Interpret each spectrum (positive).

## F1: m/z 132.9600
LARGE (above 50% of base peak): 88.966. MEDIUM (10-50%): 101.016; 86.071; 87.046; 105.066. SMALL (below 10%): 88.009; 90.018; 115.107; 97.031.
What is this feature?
Likely inorganic or metal-containing ion. A better scan would help confirm this. tR 8.6 min.

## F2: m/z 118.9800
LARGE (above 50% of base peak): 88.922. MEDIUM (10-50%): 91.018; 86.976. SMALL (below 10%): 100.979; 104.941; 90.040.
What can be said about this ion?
Likely inorganic or metal-containing ion. A better scan would help confirm this. tR 8.6 min.

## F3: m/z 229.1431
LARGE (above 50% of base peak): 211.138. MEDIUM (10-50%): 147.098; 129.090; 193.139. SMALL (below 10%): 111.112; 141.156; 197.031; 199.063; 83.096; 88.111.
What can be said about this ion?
Composition C12H21O4+; not identified further. A better scan would help confirm this. Some main peaks are unassigned, so the spectrum may be mixed. tR 8.6 min.

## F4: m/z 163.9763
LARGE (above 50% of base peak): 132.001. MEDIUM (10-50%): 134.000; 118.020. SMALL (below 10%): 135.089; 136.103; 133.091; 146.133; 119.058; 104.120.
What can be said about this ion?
Likely inorganic or metal-containing ion. A better scan would help confirm this. tR 8.6 min.

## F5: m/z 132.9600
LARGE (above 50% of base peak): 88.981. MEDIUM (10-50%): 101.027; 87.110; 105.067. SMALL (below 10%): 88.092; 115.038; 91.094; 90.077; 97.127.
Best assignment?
Likely inorganic or metal-containing ion. A better scan would help confirm this. tR 8.6 min.

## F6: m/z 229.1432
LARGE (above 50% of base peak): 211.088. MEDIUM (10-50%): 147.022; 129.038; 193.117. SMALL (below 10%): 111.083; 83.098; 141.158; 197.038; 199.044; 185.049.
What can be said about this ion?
Ion formula probably C12H21O4+. A better scan would help confirm this. Some main peaks are unassigned, so the spectrum may be mixed. tR 8.6 min.

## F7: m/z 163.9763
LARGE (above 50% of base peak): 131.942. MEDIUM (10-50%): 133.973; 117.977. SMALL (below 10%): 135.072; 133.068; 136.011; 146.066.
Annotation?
Likely inorganic or metal-containing ion. A better scan would help confirm this. tR 8.6 min.

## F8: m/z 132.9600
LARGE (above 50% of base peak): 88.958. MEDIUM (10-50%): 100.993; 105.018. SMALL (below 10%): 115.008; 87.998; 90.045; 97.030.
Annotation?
Likely inorganic or metal-containing ion. A better scan would help confirm this. tR 8.6 min.

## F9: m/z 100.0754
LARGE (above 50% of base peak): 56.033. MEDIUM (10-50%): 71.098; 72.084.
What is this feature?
Ion formula probably C5H10NO+. A better scan would help confirm this. Some main peaks are unassigned, so the spectrum may be mixed. tR 8.7 min.

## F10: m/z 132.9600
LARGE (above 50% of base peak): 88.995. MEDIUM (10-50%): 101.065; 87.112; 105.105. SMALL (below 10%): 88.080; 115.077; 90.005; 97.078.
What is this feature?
Likely inorganic or metal-containing ion. A better scan would help confirm this. tR 8.7 min.

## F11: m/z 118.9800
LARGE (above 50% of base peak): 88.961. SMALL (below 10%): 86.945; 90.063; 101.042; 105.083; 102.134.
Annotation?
Likely inorganic or metal-containing ion. A better scan would help confirm this. tR 8.7 min.

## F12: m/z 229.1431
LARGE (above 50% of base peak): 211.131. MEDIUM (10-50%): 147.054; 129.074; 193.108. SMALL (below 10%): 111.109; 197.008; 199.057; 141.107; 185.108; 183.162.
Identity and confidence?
Losses from the precursor: H2O to 211.131. Ion formula probably C12H21O4+. A better scan would help confirm this. tR 8.7 min.

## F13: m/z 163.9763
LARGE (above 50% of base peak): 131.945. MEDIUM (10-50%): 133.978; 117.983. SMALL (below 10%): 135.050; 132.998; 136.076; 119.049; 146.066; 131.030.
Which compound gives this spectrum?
Likely inorganic or metal-containing ion. A better scan would help confirm this. tR 8.7 min.

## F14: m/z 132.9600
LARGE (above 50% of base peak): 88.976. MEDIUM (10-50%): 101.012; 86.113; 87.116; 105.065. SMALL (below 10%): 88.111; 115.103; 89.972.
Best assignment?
Likely inorganic or metal-containing ion. A better scan would help confirm this. tR 8.7 min.

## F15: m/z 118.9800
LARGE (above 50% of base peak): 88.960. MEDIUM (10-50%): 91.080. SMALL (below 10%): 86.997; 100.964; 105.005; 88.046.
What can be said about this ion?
Likely inorganic or metal-containing ion. A better scan would help confirm this. tR 8.7 min.

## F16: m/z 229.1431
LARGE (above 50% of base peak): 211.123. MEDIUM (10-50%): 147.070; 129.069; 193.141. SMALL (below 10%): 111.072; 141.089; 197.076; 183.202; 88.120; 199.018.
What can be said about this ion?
Ion formula probably C12H21O4+. A better scan would help confirm this. Some main peaks are unassigned, so the spectrum may be mixed. tR 8.7 min.

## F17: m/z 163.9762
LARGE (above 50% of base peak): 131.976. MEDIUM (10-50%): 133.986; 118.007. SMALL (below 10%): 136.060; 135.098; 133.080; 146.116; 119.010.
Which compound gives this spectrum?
Likely inorganic or metal-containing ion. A better scan would help confirm this. tR 8.7 min.

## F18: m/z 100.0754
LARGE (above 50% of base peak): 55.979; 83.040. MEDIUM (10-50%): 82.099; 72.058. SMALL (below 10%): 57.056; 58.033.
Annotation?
Ion formula probably C5H10NO+. A better scan would help confirm this. Some main peaks are unassigned, so the spectrum may be mixed. tR 8.7 min.

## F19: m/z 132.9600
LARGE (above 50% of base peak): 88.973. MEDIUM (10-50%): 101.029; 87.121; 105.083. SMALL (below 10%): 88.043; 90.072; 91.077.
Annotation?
Likely inorganic or metal-containing ion. A better scan would help confirm this. tR 8.7 min.

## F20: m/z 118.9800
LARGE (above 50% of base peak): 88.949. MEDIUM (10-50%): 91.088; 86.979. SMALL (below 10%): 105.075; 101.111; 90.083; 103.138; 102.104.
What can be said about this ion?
Likely inorganic or metal-containing ion. A better scan would help confirm this. tR 8.7 min.

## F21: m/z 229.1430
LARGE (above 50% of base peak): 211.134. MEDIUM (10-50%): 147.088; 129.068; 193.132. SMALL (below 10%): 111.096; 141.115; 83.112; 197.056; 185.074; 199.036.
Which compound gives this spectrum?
Ion formula probably C12H21O4+. A better scan would help confirm this. tR 8.7 min.

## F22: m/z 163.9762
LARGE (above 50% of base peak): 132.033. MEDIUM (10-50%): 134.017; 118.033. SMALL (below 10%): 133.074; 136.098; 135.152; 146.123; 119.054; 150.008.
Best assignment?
Likely inorganic or metal-containing ion. A better scan would help confirm this. tR 8.7 min.

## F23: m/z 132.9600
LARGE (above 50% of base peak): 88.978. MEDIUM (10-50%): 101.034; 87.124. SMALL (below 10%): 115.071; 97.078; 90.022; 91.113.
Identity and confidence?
Likely inorganic or metal-containing ion. A better scan would help confirm this. tR 8.7 min.

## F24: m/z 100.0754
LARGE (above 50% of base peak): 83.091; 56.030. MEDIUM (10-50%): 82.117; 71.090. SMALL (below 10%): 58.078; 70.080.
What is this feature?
Ion formula probably C5H10NO+. Some main peaks are unassigned, so the spectrum may be mixed. tR 8.7 min.

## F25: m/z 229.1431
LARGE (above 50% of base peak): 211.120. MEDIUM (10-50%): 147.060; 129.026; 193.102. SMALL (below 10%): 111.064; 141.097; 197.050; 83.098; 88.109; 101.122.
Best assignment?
Composition C12H21O4+; not identified further. A better scan would help confirm this. Some main peaks are unassigned, so the spectrum may be mixed. tR 8.7 min.

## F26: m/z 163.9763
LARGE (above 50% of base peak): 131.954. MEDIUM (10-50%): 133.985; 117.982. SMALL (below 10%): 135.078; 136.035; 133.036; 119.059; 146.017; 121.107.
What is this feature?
Likely inorganic or metal-containing ion. A better scan would help confirm this. tR 8.7 min.

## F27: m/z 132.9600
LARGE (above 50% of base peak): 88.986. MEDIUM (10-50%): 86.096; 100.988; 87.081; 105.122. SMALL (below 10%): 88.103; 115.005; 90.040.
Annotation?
Likely inorganic or metal-containing ion. A better scan would help confirm this. tR 8.7 min.

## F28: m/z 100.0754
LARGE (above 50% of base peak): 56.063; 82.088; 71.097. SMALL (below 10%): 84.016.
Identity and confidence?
Ion formula probably C5H10NO+. A better scan would help confirm this. Some main peaks are unassigned, so the spectrum may be mixed. tR 8.7 min.

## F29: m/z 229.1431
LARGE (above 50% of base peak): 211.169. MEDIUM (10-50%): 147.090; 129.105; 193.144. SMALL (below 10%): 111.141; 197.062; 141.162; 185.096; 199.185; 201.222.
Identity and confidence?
Ion formula probably C12H21O4+. A better scan would help confirm this. Some main peaks are unassigned, so the spectrum may be mixed. tR 8.7 min.

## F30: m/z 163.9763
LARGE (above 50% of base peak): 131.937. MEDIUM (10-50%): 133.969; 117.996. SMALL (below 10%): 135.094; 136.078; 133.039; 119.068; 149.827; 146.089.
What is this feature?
Likely inorganic or metal-containing ion. A better scan would help confirm this. tR 8.7 min.

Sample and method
Organism or sample type: Homo sapiens
Mass spectrometer: LTQ Orbitrap Velos (Thermo Scientific)
Material: maternal plasma
Study: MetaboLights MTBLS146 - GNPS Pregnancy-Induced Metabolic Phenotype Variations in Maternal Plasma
Keywords: Homo sapiens
Accession: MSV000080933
